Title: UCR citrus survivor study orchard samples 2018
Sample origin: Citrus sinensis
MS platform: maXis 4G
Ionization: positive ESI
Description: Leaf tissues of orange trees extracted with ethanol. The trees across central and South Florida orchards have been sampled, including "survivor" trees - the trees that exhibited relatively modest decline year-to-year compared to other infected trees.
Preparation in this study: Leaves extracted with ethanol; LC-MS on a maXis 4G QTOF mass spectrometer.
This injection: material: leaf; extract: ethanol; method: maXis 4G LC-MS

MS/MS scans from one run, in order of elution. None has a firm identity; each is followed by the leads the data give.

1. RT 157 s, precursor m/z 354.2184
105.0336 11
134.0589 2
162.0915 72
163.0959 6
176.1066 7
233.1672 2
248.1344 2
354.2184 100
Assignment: Likely N-[4-(3-benzamidopropylamino)butyl]benzamide, O=C(NCCCCNCCCNC(=O)c1ccccc1)c1ccccc1 (C21H27N3O2, [M+H]+). Class: Benzene and substituted derivatives.
Annotated peaks: m/z 105.0336 C7H5O+ benzoyl; m/z 162.0915 C10H12NO+ (*CCCNC(=O)c1ccccc1); m/z 176.1066 C11H14NO+ (*CCCCNC(=O)c1ccccc1); m/z 354.2184 precursor
Candidates for C21H27N3O2 [M+H]+, with the chance of each: 0.71 N-[4-(3-benzamidopropylamino)butyl]benzamide, O=C(NCCCCNCCCNC(=O)c1ccccc1)c1ccccc1; 0.29 none of these

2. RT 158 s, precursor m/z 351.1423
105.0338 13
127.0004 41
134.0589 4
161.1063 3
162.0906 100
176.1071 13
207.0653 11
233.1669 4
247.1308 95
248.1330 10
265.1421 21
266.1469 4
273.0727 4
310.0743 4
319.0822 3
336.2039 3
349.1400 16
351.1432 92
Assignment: Tentative composition C16H24NaO7+. This scan alone may not settle the call.
Annotated peaks: m/z 105.0338 C7H5O+; m/z 127.0004 C3H4NaO4+; m/z 207.0653 C11H11O4+ (loss of C5H13NaO3); m/z 247.1308 C13H20NaO3+ (loss of C3H4O4)

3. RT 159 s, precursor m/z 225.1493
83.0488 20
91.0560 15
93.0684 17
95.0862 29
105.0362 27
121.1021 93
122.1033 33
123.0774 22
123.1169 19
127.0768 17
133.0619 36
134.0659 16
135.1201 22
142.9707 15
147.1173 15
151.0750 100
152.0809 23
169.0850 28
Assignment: Tentative composition C13H21O3+. Some main peaks are unassigned, so the spectrum may be mixed.

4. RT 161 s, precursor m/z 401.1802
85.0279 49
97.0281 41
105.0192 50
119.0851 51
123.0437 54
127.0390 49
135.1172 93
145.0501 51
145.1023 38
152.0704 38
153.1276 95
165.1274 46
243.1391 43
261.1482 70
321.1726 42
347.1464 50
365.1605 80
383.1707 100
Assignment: Tentative composition C19H29O9+.
Annotated peaks: m/z 85.0279 C4H5O2+; m/z 97.0281 C5H5O2+; m/z 105.0192 C3H5O4+; m/z 119.0851 C9H11+; m/z 123.0437 C7H7O2+; m/z 127.0390 C6H7O3+; m/z 135.1172 C10H15+; m/z 145.0501 C6H9O4+; m/z 153.1276 C10H17O+; m/z 165.1274 C11H17O+; m/z 261.1482 C16H21O3+ (loss of C3H8O6); m/z 365.1605 C19H25O7+ (loss of 2 H2O); m/z 383.1707 C19H27O8+ (loss of H2O)

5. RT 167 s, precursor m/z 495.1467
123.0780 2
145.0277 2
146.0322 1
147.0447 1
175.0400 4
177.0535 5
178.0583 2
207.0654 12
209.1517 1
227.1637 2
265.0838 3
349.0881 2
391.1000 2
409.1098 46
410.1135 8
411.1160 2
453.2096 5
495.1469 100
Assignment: [M+Na]+ of C21H28O12; a weak lead is COc1cc(C=CC(=O)OCC2OC(OC(C)(C)C(=O)O)C(O)C(O)C2O)cc(OC)c1O or something close to it. Class: Cinnamic acids and derivatives.
Annotated peaks: m/z 123.0780 C6H12NaO+; m/z 145.0277 C9H5O2+; m/z 207.0654 C11H11O4+; m/z 265.0838 C15H14NaO3+; m/z 349.0881 C15H18NaO8+ (loss of C6H10O4); m/z 391.1000 C17H20NaO9+ (loss of C4H8O3); m/z 409.1098 C17H22NaO10+ (loss of C4H6O2); m/z 495.1469 precursor
Candidates for C21H28O12 [M+Na]+, with the chance of each: 0.70 COc1cc(C=CC(=O)OCC2OC(OC(C)(C)C(=O)O)C(O)C(O)C2O)cc(OC)c1O; 0.30 none of these

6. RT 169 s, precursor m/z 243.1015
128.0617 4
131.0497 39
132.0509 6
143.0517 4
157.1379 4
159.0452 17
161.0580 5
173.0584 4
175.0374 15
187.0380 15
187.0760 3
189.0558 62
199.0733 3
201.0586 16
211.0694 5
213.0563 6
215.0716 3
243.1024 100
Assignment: Ion formula C15H15O3+; adduct and structure open. This scan alone may not settle the call.

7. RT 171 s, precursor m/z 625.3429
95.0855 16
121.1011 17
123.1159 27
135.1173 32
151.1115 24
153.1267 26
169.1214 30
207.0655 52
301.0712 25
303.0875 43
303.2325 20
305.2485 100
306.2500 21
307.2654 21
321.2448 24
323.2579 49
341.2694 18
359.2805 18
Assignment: Fragments with one fitting formula: 151.1115 C10H15O+, 135.1173 C10H15+, 121.1011 C9H13+, 95.0855 C7H11+. Formula: undetermined. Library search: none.

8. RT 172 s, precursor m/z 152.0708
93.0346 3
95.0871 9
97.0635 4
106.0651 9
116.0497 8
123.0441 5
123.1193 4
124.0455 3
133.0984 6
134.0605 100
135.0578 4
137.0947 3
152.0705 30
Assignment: [M+H]+ of C8H9NO2; best candidate, uncertain: N-Methylanthranilic Acid, CNc1ccccc1C(=O)O.
Annotated peaks: m/z 106.0651 C7H8N+ (loss of CH2O2); m/z 116.0497 C8H6N+ (loss of 2 H2O); m/z 123.0441 C7H7O2+ (loss of CH3N); m/z 134.0605 C8H8NO+ (loss of H2O); m/z 152.0705 precursor
Candidates for C8H9NO2 [M+H]+, with the chance of each: 0.51 N-Methylanthranilic Acid, CNc1ccccc1C(=O)O; 0.05 1,3-dihydroindole-2,2-diol, OC1(O)Cc2ccccc2N1; 0.44 none of these

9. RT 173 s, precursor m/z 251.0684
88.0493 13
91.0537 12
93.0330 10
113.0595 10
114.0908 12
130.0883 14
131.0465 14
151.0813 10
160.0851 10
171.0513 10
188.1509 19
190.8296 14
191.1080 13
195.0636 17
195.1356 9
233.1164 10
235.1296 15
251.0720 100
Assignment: Fragments with one fitting formula: 113.0595 C6H9O2+, 91.0537 C7H7+. Often a marker: 91.0537 (benzyl or tropylium); isomers are possible. Formula: undetermined. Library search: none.

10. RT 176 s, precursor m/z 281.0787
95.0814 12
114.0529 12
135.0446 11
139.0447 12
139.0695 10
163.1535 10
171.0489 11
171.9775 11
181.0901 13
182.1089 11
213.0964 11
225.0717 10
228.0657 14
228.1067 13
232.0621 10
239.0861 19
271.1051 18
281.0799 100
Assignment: Tentative composition C15H14NaO4+. This scan alone may not settle the call.

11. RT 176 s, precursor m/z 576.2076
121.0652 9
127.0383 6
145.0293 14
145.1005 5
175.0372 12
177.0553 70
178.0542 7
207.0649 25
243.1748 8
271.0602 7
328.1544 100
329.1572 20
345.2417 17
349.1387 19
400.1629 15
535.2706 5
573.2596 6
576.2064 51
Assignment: Likely formula C28H33NO12 ([M+H]+, ion C28H34NO12+).
Annotated peaks: m/z 121.0652 C8H9O+; m/z 127.0383 C6H7O3+; m/z 145.0293 C9H5O2+; m/z 145.1005 C11H13+; m/z 177.0553 C10H9O3+; m/z 207.0649 C11H11O4+; m/z 243.1748 C17H23O+; m/z 271.0602 C15H11O5+; m/z 328.1544 C19H22NO4+; m/z 576.2064 precursor

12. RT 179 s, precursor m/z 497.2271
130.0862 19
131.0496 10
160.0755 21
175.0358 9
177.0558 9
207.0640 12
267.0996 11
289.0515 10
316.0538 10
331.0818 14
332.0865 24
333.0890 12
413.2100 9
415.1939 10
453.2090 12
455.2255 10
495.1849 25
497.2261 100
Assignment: Fragments with one fitting formula: 130.0862 C6H12NO2+. Formula: undetermined. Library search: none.

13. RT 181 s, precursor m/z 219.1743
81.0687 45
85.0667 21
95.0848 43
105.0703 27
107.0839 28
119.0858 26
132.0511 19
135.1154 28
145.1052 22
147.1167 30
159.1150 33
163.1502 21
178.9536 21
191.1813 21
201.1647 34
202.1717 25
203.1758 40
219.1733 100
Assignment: Ion formula C15H23O+; adduct and structure open.

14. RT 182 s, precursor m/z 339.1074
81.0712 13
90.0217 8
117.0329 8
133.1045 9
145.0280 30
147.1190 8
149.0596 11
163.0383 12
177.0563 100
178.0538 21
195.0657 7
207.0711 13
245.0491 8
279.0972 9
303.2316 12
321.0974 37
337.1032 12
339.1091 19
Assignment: Likely formula C16H18O8 ([M+H]+, ion C16H19O8+).

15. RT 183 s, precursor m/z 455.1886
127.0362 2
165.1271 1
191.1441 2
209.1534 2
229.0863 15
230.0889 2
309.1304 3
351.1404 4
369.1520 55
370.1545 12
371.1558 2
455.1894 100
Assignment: Likely formula C20H32O10 ([M+Na]+, ion C20H32NaO10+).
Annotated peaks: m/z 229.0863 C14H13O3+; m/z 309.1304 C14H22NaO6+ (loss of C6H10O4); m/z 351.1404 C16H24NaO7+ (loss of C4H8O3); m/z 369.1520 C16H26NaO8+ (loss of C4H6O2)

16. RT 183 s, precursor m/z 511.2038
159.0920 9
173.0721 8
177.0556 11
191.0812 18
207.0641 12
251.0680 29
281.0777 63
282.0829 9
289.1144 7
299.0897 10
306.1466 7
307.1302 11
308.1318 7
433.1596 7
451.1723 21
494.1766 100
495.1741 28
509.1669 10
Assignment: Losses from the precursor: NH3 to 494.1766. Fragments with one fitting formula: 159.0920 C10H11N2+. Formula: undetermined. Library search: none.

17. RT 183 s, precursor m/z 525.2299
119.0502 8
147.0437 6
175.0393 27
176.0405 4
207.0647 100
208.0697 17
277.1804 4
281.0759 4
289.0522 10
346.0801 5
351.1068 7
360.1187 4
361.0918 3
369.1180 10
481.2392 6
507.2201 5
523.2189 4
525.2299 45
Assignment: Likely formula C24H38O11 ([M+Na]+, ion C24H38NaO11+).
Annotated peaks: m/z 147.0437 C9H7O2+; m/z 175.0393 C10H7O3+; m/z 207.0647 C11H11O4+; m/z 289.0522 C9H14NaO9+; m/z 369.1180 C17H21O9+ (loss of C7H17NaO2); m/z 481.2392 C23H38NaO9+ (loss of CO2); m/z 507.2201 C24H36NaO10+ (loss of H2O); m/z 525.2299 precursor

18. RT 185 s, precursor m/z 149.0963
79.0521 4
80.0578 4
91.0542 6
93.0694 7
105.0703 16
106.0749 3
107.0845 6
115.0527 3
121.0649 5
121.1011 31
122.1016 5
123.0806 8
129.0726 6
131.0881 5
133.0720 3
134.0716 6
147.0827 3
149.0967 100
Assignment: Likely formula C10H14O2 ([M+H-H2O]+, ion C10H13O+). This scan alone may not settle the call.
Annotated peaks: m/z 91.0542 C7H7+ (loss of C3H6O); m/z 93.0694 C7H9+ (loss of C3H4O); m/z 105.0703 C8H9+ (loss of C2H4O); m/z 121.0649 C8H9O+ (loss of C2H4); m/z 121.1011 C9H13+ (loss of CO); m/z 123.0806 C8H11O+ (loss of C2H2); m/z 134.0716 C9H10O+•; m/z 149.0967 precursor
Candidates for C10H14O2 [M+H-H2O]+, with the chance of each: 0.20 4-hydroxy-3-methyl-6-propan-2-ylidenecyclohex-2-en-1-one, CC1=CC(=O)C(=C(C)C)CC1O; 0.05 C=C(C)C1CC(=O)C2(C)OC2C1; 0.03 4-hydroxy-2,5,5-trimethylcyclohepta-2,6-dien-1-one, CC1=CC(O)C(C)(C)C=CC1=O; 0.72 none of these

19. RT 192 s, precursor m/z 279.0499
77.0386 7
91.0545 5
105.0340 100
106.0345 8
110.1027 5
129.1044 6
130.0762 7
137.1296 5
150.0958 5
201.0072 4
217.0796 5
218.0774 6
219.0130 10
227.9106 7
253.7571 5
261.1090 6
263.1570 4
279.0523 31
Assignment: Likely formula C13H10O7 ([M+H]+, ion C13H11O7+). This scan alone may not settle the call.
Annotated peaks: m/z 77.0386 C6H5+; m/z 91.0545 C7H7+ (loss of C6H4O7); m/z 105.0340 C7H5O+ (loss of C6H6O6); m/z 279.0523 precursor

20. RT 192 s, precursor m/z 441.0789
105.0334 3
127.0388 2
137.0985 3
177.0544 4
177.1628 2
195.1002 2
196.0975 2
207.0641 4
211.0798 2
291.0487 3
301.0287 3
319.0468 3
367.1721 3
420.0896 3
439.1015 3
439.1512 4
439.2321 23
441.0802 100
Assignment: Tentative composition C20H18NaO10+. This scan alone may not settle the call.

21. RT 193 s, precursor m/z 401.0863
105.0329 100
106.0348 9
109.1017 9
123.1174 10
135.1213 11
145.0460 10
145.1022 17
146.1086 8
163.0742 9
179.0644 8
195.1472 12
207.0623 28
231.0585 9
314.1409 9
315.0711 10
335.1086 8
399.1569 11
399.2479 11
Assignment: Tentative composition C20H17O9+. Another ion of the same compound would help confirm this.

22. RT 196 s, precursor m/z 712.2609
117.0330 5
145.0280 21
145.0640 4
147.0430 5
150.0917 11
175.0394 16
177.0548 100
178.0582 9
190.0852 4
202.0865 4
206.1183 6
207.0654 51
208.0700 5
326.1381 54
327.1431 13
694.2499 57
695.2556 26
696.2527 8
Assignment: Likely formula C36H41NO14 ([M+H]+, ion C36H42NO14+).
Annotated peaks: m/z 117.0330 C8H5O+; m/z 145.0280 C9H5O2+; m/z 147.0430 C9H7O2+; m/z 150.0917 C9H12NO+; m/z 175.0394 C10H7O3+; m/z 177.0548 C10H9O3+; m/z 206.1183 C12H16NO2+; m/z 207.0654 C11H11O4+; m/z 326.1381 C19H20NO4+; m/z 694.2499 C36H40NO13+ (loss of H2O)

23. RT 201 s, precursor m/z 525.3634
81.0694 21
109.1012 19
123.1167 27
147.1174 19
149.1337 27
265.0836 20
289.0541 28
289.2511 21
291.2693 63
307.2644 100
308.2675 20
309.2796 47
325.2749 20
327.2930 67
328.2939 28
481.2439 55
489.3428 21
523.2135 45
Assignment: Losses from the precursor: 2 H2O to 489.3428. Fragments with one fitting formula: 123.1167 C9H15+, 109.1012 C8H13+, 81.0694 C6H9+. Formula: undetermined. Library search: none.

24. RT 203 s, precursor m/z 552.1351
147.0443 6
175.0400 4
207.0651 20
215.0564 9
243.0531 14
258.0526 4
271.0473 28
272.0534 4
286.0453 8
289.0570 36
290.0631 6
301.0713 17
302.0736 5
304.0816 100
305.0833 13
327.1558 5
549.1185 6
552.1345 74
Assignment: Tentative composition C24H26NO14+.
Annotated peaks: m/z 147.0443 C9H7O2+; m/z 207.0651 C11H11O4+; m/z 243.0531 C13H9NO4+•; m/z 271.0473 C14H9NO5+•; m/z 289.0570 C14H11NO6+•; m/z 301.0713 C16H13O6+; m/z 304.0816 C15H14NO6+; m/z 552.1345 precursor

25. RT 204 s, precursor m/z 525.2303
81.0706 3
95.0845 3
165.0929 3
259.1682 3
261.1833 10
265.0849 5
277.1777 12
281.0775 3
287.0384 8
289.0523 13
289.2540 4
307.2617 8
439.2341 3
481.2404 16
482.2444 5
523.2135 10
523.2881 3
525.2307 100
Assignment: Tentative composition C24H38NaO11+. This scan alone may not settle the call.
Annotated peaks: m/z 81.0706 C6H9+; m/z 95.0845 C7H11+; m/z 259.1682 C17H23O2+; m/z 261.1833 C15H26NaO2+; m/z 265.0849 C17H13O3+; m/z 277.1777 C15H26NaO3+; m/z 289.0523 C9H14NaO9+; m/z 439.2341 C23H35O8+ (loss of CH3NaO3); m/z 481.2404 C23H38NaO9+ (loss of CO2); m/z 525.2307 precursor
